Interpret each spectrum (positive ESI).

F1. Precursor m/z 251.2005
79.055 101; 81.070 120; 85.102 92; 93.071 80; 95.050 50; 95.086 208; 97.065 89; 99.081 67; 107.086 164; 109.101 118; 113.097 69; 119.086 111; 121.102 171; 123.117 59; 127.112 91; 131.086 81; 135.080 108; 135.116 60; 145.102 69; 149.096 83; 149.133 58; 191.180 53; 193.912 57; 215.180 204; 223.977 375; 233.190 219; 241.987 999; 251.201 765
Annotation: Mass differences fit H2O to 233.190, 2 H2O to 215.180. Ion formula C16H27O2+; adduct and structure open. Retention time: 12.4 min. CE 25.

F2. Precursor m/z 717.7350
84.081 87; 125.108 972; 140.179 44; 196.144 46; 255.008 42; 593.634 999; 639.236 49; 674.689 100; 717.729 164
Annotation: Fragments with one fitting formula: 125.108 C7H13N2+, 84.081 C5H10N+. Retention time: 12.4 min. CE 25.

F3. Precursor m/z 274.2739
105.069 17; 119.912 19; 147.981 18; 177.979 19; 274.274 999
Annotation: Best ion formula, uncertain: C16H36NO2+. Retention time: 12.4 min. CE 25.

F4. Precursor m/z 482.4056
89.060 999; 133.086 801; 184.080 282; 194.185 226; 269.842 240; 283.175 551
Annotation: C25H56NO7+; most likely C25H52O7 as [M+NH4]+. No structure assigned. Class: Organooxygen compounds. This scan alone may not settle the call. (p = 0.87). Retention time: 12.4 min. CE 25.
Candidates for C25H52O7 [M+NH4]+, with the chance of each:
CCCCCCCCCCCCCOCCOCCOCCOCCOCCOCCO 0.25
CCCCCCCCCCCC(C)OCCOCCOCCOCCOCCOCCO (in silico) 0.05
not listed 0.70

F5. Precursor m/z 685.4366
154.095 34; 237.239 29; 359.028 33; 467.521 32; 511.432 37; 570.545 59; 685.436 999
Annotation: Ion formula C42H63NaO4P+; adduct and structure open. Another ion of the same compound would help confirm this. Retention time: 12.4 min. CE 25.

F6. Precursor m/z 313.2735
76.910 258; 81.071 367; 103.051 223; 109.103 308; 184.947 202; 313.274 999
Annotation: Best ion formula, uncertain: C19H37O3+. Retention time: 12.4 min. CE 25.

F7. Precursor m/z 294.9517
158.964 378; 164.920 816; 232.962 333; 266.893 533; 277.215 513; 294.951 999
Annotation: Likely inorganic or metal-containing ion. (p = 0.80). Retention time: 12.4 min. CE 25.

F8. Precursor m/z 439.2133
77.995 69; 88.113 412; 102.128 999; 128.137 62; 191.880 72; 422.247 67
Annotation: Fragments with one fitting formula: 102.128 C6H16N+, 88.113 C5H14N+. Tentative formulas, best first: C27H27N4O2+ (score 0.29, explains 61%). Retention time: 12.4 min. CE 25.

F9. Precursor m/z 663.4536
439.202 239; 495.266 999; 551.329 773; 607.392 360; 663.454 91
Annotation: Likely Tris(2,4-di-tert-butylphenyl)phosphate, CC(C)(C)c1ccc(OP(=O)(Oc2ccc(C(C)(C)C)cc2C(C)(C)C)Oc2ccc(C(C)(C)C)cc2C(C)(C)C)c(C(C)(C)C)c1 (C42H63O4P, [M+H]+). Retention time: 12.4 min. CE 25.

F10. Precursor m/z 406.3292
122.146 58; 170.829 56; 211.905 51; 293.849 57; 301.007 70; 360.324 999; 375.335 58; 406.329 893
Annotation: Best ion formula, uncertain: C23H45NNaO3+. This scan alone may not settle the call. Retention time: 12.4 min. CE 25.

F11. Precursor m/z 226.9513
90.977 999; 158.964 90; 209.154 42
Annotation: Likely salt cluster ion: C3HO4F3Na3+. (p = 0.97). Retention time: 12.4 min. CE 25.

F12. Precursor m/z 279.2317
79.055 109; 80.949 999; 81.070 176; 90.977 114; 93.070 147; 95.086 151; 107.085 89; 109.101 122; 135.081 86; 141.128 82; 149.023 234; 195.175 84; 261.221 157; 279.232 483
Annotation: Ion formula C18H31O2+; adduct and structure open. The spectrum may be mixed. Retention time: 12.5 min. CE 25.

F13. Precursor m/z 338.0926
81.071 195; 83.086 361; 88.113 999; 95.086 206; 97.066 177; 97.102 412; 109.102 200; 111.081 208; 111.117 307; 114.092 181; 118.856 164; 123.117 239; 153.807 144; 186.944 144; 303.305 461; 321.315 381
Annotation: Fragments with one fitting formula: 123.117 C9H15+, 111.117 C8H15+, 111.081 C7H11O+, 109.102 C8H13+, 97.102 C7H13+, 95.086 C7H11+, 88.113 C5H14N+, 83.086 C6H11+. The spectrum may be mixed. Retention time: 12.5 min. CE 25.

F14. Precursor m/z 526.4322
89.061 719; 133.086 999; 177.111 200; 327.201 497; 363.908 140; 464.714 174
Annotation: Best ion formula, uncertain: C27H60NO8+. This spectrum alone may not be enough to confirm it. (p = 0.72). Retention time: 12.5 min. CE 25.
Candidates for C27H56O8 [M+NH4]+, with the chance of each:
CCCCCCCCCCCCCOCCOCCOCCOCCOCCOCCOCCO 0.11
CC(C)CCCCCCCCCCOCCOCCOCCOCCOCCOCCOCCO 0.09
not listed 0.80

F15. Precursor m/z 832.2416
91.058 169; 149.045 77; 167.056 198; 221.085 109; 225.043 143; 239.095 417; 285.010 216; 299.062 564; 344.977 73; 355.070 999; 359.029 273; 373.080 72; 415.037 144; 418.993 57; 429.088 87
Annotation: Likely siloxane background ion. (p = 0.95). Retention time: 12.5 min. CE 25.

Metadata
Source: Homo sapiens
Instrument: Thermo Q Exactive Orbitrap
Run details: blank or medium control
Run details: material: renal cancer cells; genotype: control shRNA (shNC); method: positive ion mode; extract: methanol-chloroform lipid extraction; strain: RCC4; medium: DMEM with 10% fetal bovine serum
Title: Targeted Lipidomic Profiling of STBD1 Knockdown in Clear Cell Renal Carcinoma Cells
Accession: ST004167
